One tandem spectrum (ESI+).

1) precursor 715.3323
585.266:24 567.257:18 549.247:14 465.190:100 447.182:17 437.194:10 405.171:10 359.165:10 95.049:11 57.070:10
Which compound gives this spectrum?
Best ion formula, uncertain: C38H51O13+. Eluted at 4.2 min.
Peak formulas, by exact mass: 585.266 C32H41O10+ loss of C6H10O3 | 567.257 C32H39O9+ loss of C6H12O4 | 549.247 C32H37O8+ loss of C6H14O5 | 465.190 C27H29O7+ | 447.182 C27H27O6+ | 437.194 C26H29O6+ | 405.171 C25H25O5+ | 359.165 C24H23O3+ | 95.049 C6H7O+ | 57.070 C4H9+

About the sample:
Instrument: LTQ Orbitrap
Preparation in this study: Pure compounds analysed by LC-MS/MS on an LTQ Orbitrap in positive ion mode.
Run type: standard
Method: LTQ Orbitrap, positive mode
Material: pure plant-isolated natural compound
Project: MSMS-Chooser-[PF078-Stds-01]
Accession: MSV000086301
